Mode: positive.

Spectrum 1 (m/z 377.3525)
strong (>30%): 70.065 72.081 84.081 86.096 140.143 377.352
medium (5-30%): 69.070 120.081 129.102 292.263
Likely formula C24H44N2O ([M+H]+, ion C24H45N2O+). A better scan would help confirm this. tR 2.9 min.
Assigned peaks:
  m/z 69.070 C5H9+
  m/z 70.065 C4H8N+
  m/z 72.081 C4H10N+
  m/z 84.081 C5H10N+
  m/z 86.096 C5H12N+
  m/z 120.081 C8H10N+
  m/z 129.102 C6H13N2O+
  m/z 140.143 C9H18N+
  m/z 292.263 C19H34NO+ (C5H11N lost)
  m/z 377.352 C24H45N2O+ (precursor)

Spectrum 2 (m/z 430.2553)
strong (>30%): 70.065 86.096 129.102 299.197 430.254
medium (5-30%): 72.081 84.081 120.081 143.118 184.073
By mass alone: 143.118 C7H15N2O+, 129.102 C6H13N2O+, 120.081 C8H10N+, 86.096 C5H12N+, 84.081 C5H10N+, 72.081 C4H10N+, 70.065 C4H8N+. tR 2.9 min.

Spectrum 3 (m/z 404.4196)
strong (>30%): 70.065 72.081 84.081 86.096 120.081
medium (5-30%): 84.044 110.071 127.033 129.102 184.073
By mass alone: 129.102 C6H13N2O+, 120.081 C8H10N+, 110.071 C5H8N3+, 86.096 C5H12N+, 84.081 C5H10N+, 84.044 C4H6NO+, 72.081 C4H10N+, 70.065 C4H8N+. tR 2.9 min.

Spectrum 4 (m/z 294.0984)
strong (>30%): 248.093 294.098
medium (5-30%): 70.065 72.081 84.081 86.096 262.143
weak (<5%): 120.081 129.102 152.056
Mass differences fit CH2O2 to 248.093. By mass alone: 86.096 C5H12N+, 84.081 C5H10N+, 72.081 C4H10N+, 70.065 C4H8N+. tR 2.9 min.

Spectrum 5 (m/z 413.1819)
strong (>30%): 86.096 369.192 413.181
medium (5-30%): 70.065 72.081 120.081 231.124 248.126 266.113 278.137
Mass differences fit CO2 to 369.192. Tentative formulas, best first: C21H25N4O5+ (100% of fragment height). Top candidate: [M+H]+ of C21H24N4O5. If C21H25N4O5+: peaks explained: 369.192 C20H25N4O3+, 266.113 C12H16N3O4+, 231.124 C12H15N4O+, 120.081 C8H10N+, 86.096 C5H12N+, 72.081 C4H10N+, 70.065 C4H8N+. tR 2.9 min.

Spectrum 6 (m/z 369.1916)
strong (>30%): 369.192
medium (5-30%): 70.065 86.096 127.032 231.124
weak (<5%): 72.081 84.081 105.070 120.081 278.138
By mass alone: 120.081 C8H10N+, 105.070 C8H9+, 86.096 C5H12N+, 84.081 C5H10N+, 72.081 C4H10N+, 70.065 C4H8N+. tR 2.9 min.

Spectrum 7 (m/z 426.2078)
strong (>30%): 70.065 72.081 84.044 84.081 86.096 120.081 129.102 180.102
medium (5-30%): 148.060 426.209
Tentative formulas, best first: C16H32N3O10+ (92% of fragment height). If C16H32N3O10+: assigned ions: 180.102 C10H14NO2+, 148.060 C5H10NO4+, 129.102 C6H13N2O+, 120.081 C8H10N+, 86.096 C5H12N+, 84.081 C5H10N+, 84.044 C4H6NO+, 72.081 C4H10N+, 70.065 C4H8N+. tR 2.9 min.

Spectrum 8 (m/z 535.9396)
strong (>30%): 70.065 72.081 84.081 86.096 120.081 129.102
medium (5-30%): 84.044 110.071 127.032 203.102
By mass alone: 129.102 C6H13N2O+, 120.081 C8H10N+, 110.071 C5H8N3+, 86.096 C5H12N+, 84.081 C5H10N+, 84.044 C4H6NO+, 72.081 C4H10N+, 70.065 C4H8N+. tR 2.9 min.

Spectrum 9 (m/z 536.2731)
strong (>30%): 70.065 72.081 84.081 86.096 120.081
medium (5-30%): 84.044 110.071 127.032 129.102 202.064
By mass alone: 129.102 C6H13N2O+, 120.081 C8H10N+, 110.071 C5H8N3+, 86.096 C5H12N+, 84.081 C5H10N+, 84.044 C4H6NO+, 72.081 C4H10N+, 70.065 C4H8N+. tR 2.9 min.

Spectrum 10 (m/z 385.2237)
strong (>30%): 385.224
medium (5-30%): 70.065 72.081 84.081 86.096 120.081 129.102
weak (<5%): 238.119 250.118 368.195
Tentative formulas, best first: C21H29N4O3+ (89% of fragment height). Top candidate: [M+H]+ of C21H28N4O3. If C21H29N4O3+: peaks explained: 250.118 C12H16N3O3+, 238.119 C11H16N3O3+, 129.102 C6H13N2O+, 120.081 C8H10N+, 86.096 C5H12N+, 84.081 C5H10N+, 72.081 C4H10N+, 70.065 C4H8N+. tR 2.9 min.

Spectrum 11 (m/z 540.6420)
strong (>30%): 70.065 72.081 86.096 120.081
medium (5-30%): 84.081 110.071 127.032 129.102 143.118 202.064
By mass alone: 143.118 C7H15N2O+, 129.102 C6H13N2O+, 120.081 C8H10N+, 110.071 C5H8N3+, 86.096 C5H12N+, 84.081 C5H10N+, 72.081 C4H10N+, 70.065 C4H8N+. tR 2.9 min.

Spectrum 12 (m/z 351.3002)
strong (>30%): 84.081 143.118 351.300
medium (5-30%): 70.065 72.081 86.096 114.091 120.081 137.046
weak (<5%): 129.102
Best ion formula, uncertain: C21H39N2O2+. tR 2.9 min.
Assigned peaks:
  m/z 70.065 C4H8N+
  m/z 72.081 C4H10N+
  m/z 84.081 C5H10N+
  m/z 86.096 C5H12N+
  m/z 114.091 C6H12NO+
  m/z 120.081 C8H10N+
  m/z 129.102 C6H13N2O+
  m/z 143.118 C7H15N2O+
  m/z 351.300 C21H39N2O2+ (precursor)

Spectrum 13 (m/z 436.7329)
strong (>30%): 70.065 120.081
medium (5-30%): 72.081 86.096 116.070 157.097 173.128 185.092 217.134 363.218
By mass alone: 173.128 C8H17N2O2+, 157.097 C7H13N2O2+, 120.081 C8H10N+, 116.070 C5H10NO2+, 86.096 C5H12N+, 72.081 C4H10N+, 70.065 C4H8N+. tR 3.0 min.

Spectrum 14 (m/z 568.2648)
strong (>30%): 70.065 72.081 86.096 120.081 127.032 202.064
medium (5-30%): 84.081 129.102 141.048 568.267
By mass alone: 129.102 C6H13N2O+, 120.081 C8H10N+, 86.096 C5H12N+, 84.081 C5H10N+, 72.081 C4H10N+, 70.065 C4H8N+. tR 3.0 min.

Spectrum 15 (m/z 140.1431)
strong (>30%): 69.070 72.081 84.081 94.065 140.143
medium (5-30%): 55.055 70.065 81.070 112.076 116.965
Likely formula C9H17N ([M+H]+, ion C9H18N+). tR 3.0 min.
Assigned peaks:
  m/z 55.055 C4H7+ (C5H11N lost)
  m/z 69.070 C5H9+ (C4H9N lost)
  m/z 70.065 C4H8N+ (C5H10 lost)
  m/z 72.081 C4H10N+ (C5H8 lost)
  m/z 81.070 C6H9+ (C3H9N lost)
  m/z 84.081 C5H10N+ (C4H8 lost)
  m/z 140.143 C9H18N+ (precursor)

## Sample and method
Source given for the study: environmental samples
Acquired on: Q Exactive
Method: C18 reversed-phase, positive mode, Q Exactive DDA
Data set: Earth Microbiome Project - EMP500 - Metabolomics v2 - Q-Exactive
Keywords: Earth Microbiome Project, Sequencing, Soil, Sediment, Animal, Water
